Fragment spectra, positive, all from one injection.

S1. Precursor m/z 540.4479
59.0670 1
89.0602 3
133.0858 6
177.1121 3
221.1354 2
285.2802 1
327.2004 23 C14H31O8+
479.2036 1
480.1975 7
482.2717 1
482.3976 2
498.2013 1
523.4191 17 C28H59O8+
540.4474 100 C28H62NO8+ (precursor)
Best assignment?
C28H62NO8+; most likely C28H58O8 as [M+NH4]+. No structure assigned. Estimated probability 0.85. Elutes at 2.5 min.
Structure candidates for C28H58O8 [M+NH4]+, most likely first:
CCCCCCCCCCCCCCOCCOCCOCCOCCOCCOCCOCCO 26%
CCCCCCCCCCCCC(C)OCCOCCOCCOCCOCCOCCOCCO (in silico) 6%
something else 68%

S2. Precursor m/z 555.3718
122.0711 21 C6H8N3+
126.0367 1 C6H8NS+
295.1888 1
421.1906 1
434.3107 25 C26H44NO2S+
454.1908 2
495.1124 2
495.1627 1
495.2180 1
495.2537 1
495.2921 1
497.2777 5
538.2886 1
555.3742 100 C32H51N4O2S+ (precursor)
Identity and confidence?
Best ion formula, uncertain: C32H51N4O2S+. Estimated probability 0.68. Elutes at 2.3 min.
Structure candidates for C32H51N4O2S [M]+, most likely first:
CCCCCC=CCC=CCCCCCCCCCC(=O)OCCc1sc[n+](Cc2cnc(C)nc2N)c1C (in silico) 11%
CCCCCC=CCC=CCCCCCCCCCC(=O)Nc1nc(C)ncc1C[n+]1csc(CCO)c1C (in silico) 4%
something else 85%

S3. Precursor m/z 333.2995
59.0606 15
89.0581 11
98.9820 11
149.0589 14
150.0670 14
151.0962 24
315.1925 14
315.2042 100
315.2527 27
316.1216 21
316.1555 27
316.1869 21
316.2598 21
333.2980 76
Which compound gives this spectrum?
Composition C19H41O4+; not identified further. This scan alone may not settle the call. Elutes at 2.3 min.

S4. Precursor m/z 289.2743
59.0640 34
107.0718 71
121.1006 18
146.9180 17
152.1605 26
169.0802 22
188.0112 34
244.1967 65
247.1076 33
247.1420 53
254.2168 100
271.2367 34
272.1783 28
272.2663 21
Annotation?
Composition C17H37O3+; not identified further. This ion alone may not settle the call. Elutes at 2.4 min.

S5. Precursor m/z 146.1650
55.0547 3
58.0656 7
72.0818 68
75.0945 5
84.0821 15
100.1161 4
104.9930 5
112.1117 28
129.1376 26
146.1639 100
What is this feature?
Best ion formula, uncertain: C7H20N3+. The call may need more than this one scan. Elutes at 3.1 min.

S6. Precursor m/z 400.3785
88.1132 3
311.2942 85 C20H39O2+
383.2998 2
400.3783 100 C24H50NO3+ (precursor)
Best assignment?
Best ion formula, uncertain: C24H50NO3+. Estimated probability 0.72. Elutes at 2.5 min.
Structure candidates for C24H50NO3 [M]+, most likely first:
2-hydroxyethyl-dimethyl-(2-octadecanoyloxyethyl)azanium, CCCCCCCCCCCCCCCCCC(=O)OCC[N+](C)(C)CCO 14%
something else 86%

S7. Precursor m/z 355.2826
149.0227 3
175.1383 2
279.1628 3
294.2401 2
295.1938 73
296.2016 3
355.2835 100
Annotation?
Composition C19H40NaO4+; not identified further. This ion alone may not settle the call. Elutes at 2.3 min.

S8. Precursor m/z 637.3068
337.0241 7
393.0868 7 C15H23O8P2+
469.1180 5 C21H27O8P2+
525.1807 23 C25H35O8P2+
581.2427 66 C29H43O8P2+
637.3047 100 C33H51O8P2+ (precursor)
Identity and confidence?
Best ion formula, uncertain: C33H51O8P2+. This ion alone may not settle the call. Estimated probability 0.76. Elutes at 2.6 min.

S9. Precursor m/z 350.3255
89.0598 22
133.0862 8
151.0961 100 C6H15O4+
333.3009 50 C19H41O4+
350.3264 46 C19H44NO4+ (precursor)
Which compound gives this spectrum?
[M+NH4]+ of C19H40O4; a weak lead is 2-[2-(2-tridecoxyethoxy)ethoxy]ethanol, CCCCCCCCCCCCCOCCOCCOCCO or something close to it. Likely class: Organooxygen compounds. Estimated probability 0.51. Elutes at 2.3 min.
Structure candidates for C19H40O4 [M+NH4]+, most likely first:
2-[2-(2-tridecoxyethoxy)ethoxy]ethanol, CCCCCCCCCCCCCOCCOCCOCCO 51%
something else 49%

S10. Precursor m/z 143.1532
59.0622 10
60.0475 2
60.0814 1
82.9976 1
84.0812 8 C5H10N+
101.1077 13 C5H13N2+
102.0911 6
125.1061 1
143.1538 100 C8H19N2+ (precursor)
Annotation?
C8H19N2+; most likely C8H18N2 as [M+H]+. No structure assigned. Estimated probability 0.87. Elutes at 3.0 min.
Structure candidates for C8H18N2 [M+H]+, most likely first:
N,N'-di(propan-2-yl)ethene-1,2-diamine, CC(C)NC=CNC(C)C 6%
N,N'-di(propan-2-yl)ethanimidamide, CC(=NC(C)C)NC(C)C 6%
something else 88%

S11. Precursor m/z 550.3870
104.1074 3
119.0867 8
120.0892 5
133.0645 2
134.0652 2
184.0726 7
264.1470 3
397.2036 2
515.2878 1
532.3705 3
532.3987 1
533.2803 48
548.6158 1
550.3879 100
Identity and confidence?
Composition C28H57NO7P+; not identified further. Elutes at 2.6 min.

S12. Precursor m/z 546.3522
104.1089 4
146.9835 2 C4H4O4P+
177.1138 1
341.3178 2
355.2818 2 C19H40NaO4+
357.2303 1
385.2538 3
385.2808 1
486.2191 9
487.2794 42 C23H45NaO7P+
511.4002 3
529.3531 3
529.3807 11
546.3527 100 C26H54NNaO7P+ (precursor)
Annotation?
Likely the lipid LPC 18:0 (C26H54NO7P, [M+Na]+). Estimated probability 0.88. Elutes at 2.5 min.

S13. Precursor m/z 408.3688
89.0597 13
133.0851 16
149.0216 5
151.0944 2
177.1110 6
195.1222 100 C8H19O5+
251.0480 3
391.2774 3
391.3406 89 C22H47O5+
408.3655 72 C22H50NO5+ (precursor)
Best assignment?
[M+NH4]+ of C22H46O5; a weak lead is 2-[2-[2-(2-tetradecoxyethoxy)ethoxy]ethoxy]ethanol, CCCCCCCCCCCCCCOCCOCCOCCOCCO or something close to it. Likely class: Organooxygen compounds. Estimated probability 0.51. Elutes at 2.7 min.
Structure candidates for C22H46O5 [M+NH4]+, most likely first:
2-[2-[2-(2-tetradecoxyethoxy)ethoxy]ethoxy]ethanol, CCCCCCCCCCCCCCOCCOCCOCCOCCO 51%
something else 49%

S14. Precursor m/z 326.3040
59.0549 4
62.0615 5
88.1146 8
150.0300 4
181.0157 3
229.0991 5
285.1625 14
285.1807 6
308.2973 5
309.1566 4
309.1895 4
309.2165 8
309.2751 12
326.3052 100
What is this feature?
Best ion formula, uncertain: C20H40NO2+. This scan alone may not settle the call. Elutes at 2.6 min.

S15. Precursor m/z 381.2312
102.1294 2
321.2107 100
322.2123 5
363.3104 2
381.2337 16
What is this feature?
Precursor loses C2H4O2 to 321.2107. Formula candidates: C18H37O6S+ (score 0.09, explains 53%). Elutes at 2.5 min.

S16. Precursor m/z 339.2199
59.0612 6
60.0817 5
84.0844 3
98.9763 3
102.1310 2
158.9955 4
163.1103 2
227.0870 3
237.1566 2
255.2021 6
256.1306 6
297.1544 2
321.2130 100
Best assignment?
Fragments with one fitting formula: 60.0817 C3H10N+, 59.0612 C2H7N2+. Elutes at 2.5 min.

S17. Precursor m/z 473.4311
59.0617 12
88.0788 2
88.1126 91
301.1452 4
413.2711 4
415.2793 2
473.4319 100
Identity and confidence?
Fragments with one fitting formula: 88.1126 C5H14N+. Formula candidates: C27H57N2O4+ (score 0.33, explains 41%). Elutes at 3.1 min.

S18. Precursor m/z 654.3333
393.0870 2
525.1810 8 C25H35O8P2+
581.2447 35 C29H43O8P2+
637.3074 100 C33H51O8P2+
654.3346 24 C33H54NO8P2+ (precursor)
Best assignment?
[M+NH4]+ of C33H50O8P2; best candidate, uncertain: CC(C)(C)c1ccc(OP2(=O)OCC3(CO2)COP(=O)(Oc2ccc(C(C)(C)C)cc2C(C)(C)C)OC3)c(C(C)(C)C)c1. Estimated probability 0.63. Elutes at 2.8 min.
Structure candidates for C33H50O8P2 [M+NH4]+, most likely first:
CC(C)(C)c1ccc(OP2(=O)OCC3(CO2)COP(=O)(Oc2ccc(C(C)(C)C)cc2C(C)(C)C)OC3)c(C(C)(C)C)c1 63%
something else 37%

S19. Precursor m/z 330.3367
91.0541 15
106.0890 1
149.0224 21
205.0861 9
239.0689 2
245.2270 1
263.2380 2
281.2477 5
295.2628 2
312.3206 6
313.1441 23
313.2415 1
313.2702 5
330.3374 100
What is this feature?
Best ion formula, uncertain: C20H44NO2+. Elutes at 2.5 min.

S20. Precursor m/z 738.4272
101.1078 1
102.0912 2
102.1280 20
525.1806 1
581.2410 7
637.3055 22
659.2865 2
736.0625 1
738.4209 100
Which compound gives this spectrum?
Fragments with one fitting formula: 102.1280 C6H16N+. Formula candidates: C35H64NO15+ (score 0.35, explains 81%). Elutes at 2.7 min.

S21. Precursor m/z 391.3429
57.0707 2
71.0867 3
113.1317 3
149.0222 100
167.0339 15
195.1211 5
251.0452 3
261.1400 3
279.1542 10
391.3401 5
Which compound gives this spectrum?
Composition C22H47O5+; not identified further. This ion alone may not settle the call. Elutes at 2.7 min.

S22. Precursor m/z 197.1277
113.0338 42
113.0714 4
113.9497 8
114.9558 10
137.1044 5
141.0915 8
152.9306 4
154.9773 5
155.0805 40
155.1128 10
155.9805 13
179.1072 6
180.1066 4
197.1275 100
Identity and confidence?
Best ion formula, uncertain: C10H17N2O2+. This scan alone may not settle the call. Elutes at 3.0 min.

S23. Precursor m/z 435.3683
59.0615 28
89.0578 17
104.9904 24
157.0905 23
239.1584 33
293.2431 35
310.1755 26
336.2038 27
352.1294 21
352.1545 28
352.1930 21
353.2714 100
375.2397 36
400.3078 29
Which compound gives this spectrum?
Composition C24H51O6+; not identified further. This ion alone may not settle the call. Elutes at 2.6 min.

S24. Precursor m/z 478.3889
88.1125 93 C5H14N+
167.9918 4
371.1089 2
404.2186 4
418.2378 4
443.2600 2
443.3434 2
461.2810 5
461.3223 3
478.3877 100 C29H52NO4+ (precursor)
Annotation?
Composition C29H52NO4+; not identified further. This scan alone may not settle the call. Estimated probability 0.95. Elutes at 3.0 min.

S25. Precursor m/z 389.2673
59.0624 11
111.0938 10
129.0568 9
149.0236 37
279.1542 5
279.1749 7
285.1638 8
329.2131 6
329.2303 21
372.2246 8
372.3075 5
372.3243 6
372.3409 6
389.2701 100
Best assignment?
Best ion formula, uncertain: C24H37O4+. This scan alone may not settle the call. Elutes at 2.5 min.

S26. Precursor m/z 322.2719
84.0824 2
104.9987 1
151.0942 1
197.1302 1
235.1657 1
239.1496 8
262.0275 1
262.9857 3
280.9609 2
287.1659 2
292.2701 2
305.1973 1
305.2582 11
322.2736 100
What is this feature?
Composition C18H37NNaO2+; not identified further. This ion alone may not settle the call. Elutes at 2.4 min.

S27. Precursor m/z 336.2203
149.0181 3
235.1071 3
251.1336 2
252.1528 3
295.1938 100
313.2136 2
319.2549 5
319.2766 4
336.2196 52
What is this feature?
Formula candidates: C16H34NO4S+ (score 0.32, explains 50%). Elutes at 2.3 min.

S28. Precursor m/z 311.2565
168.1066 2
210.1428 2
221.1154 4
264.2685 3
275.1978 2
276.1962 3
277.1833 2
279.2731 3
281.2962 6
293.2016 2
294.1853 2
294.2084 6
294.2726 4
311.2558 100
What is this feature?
Composition C17H36NaO3+; not identified further. This ion alone may not settle the call. Elutes at 2.4 min.

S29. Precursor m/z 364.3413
89.0604 20
133.0868 8
151.0964 100 C6H15O4+
347.3172 43 C20H43O4+
364.3427 42 C20H46NO4+ (precursor)
Best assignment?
Likely 2-[2-(2-tetradecoxyethoxy)ethoxy]ethanol, CCCCCCCCCCCCCCOCCOCCOCCO or a close isomer (C20H42O4, [M+NH4]+). Estimated probability 0.72. Elutes at 2.7 min.
Structure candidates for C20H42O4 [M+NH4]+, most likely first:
2-[2-(2-tetradecoxyethoxy)ethoxy]ethanol, CCCCCCCCCCCCCCOCCOCCOCCO 72%
something else 28%

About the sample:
Organism: Homo sapiens
Dose: 200 µM oleate for 24 h
Material: HuH-7_Lok liver cell line cells
Strain: HuH-7_Lok
Genotype: PPP1R3B knockdown (shRNA)
Treatment: BSA-oleate
Medium: delipidated serum DMEM
Title: Metabolomics Workbench ST000679 - GNPS - Functional genomics study on Non Alcoholic fatty liver disease (NAFLD) - part II
Keywords: Metabolomics Workbench, ST000679, MS analysis
